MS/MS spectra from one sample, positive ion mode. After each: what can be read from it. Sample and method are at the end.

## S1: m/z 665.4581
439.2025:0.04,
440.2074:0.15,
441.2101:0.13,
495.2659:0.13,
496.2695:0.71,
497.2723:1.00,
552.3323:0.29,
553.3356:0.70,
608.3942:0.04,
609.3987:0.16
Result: Best ion formula, uncertain: C42H64O4P+. What was isolated is the M+2 isotope of that ion. It comes off at 58.8 min.

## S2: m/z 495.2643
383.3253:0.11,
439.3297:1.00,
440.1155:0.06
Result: The ion is C30H40O4P+. A better scan would help confirm this. Some main peaks are unassigned, so the spectrum may be mixed. It comes off at 58.9 min.

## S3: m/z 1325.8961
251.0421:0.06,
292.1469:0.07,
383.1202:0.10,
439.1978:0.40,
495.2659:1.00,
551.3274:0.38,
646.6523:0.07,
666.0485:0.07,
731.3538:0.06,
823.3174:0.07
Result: [2M+H]+ of C42H63O4P; best candidate, uncertain: Tris(2,4-di-tert-butylphenyl)phosphate, CC(C)(C)c1ccc(OP(=O)(Oc2ccc(C(C)(C)C)cc2C(C)(C)C)Oc2ccc(C(C)(C)C)cc2C(C)(C)C)c(C(C)(C)C)c1. This ion alone may not settle the call. Confidence 0.55. It comes off at 58.9 min.

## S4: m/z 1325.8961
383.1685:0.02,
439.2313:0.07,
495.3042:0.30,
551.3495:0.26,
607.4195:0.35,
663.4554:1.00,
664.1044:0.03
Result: Best ion formula, uncertain: C84H127O8P2+. This ion alone may not settle the call. Some main peaks are unassigned, so the spectrum may be mixed. It comes off at 58.9 min.

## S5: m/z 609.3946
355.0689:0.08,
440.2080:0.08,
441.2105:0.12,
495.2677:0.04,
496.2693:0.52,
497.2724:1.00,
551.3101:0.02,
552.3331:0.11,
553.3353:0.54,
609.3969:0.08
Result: Best ion formula, uncertain: C38H56O4P+. What was isolated is the M+2 isotope of that ion. It comes off at 59.0 min.

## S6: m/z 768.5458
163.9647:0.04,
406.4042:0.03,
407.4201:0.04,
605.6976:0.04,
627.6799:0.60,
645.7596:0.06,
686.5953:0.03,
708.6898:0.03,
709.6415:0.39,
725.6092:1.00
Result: The ion is C41H80NNaO8P+. A better scan would help confirm this. Some main peaks are unassigned, so the spectrum may be mixed. It comes off at 59.1 min.

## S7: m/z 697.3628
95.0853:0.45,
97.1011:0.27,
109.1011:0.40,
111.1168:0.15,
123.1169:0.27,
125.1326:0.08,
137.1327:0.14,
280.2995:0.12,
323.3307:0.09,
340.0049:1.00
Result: By mass alone: 137.1327 C10H17+, 125.1326 C9H17+, 123.1169 C9H15+, 111.1168 C8H15+, 109.1011 C8H13+, 97.1011 C7H13+, 95.0853 C7H11+. It comes off at 59.4 min.

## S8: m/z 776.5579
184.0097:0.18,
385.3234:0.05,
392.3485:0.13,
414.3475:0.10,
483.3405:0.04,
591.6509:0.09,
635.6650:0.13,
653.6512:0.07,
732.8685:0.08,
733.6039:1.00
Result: Best ion formula, uncertain: C45H79NO7P+. A better scan would help confirm this. Some main peaks are unassigned, so the spectrum may be mixed. It comes off at 59.4 min.

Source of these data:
Organism or sample type: Homo sapiens
Acquired on: LTQ Orbitrap Velos
Preparation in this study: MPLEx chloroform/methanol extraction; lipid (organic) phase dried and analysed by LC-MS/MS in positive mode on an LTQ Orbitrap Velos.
Treatment: MERS-CoV delta16 mutant infection
Time: 7 hours
Method: lipidomics, positive mode
Material: Calu-3 2B4 cells
Title: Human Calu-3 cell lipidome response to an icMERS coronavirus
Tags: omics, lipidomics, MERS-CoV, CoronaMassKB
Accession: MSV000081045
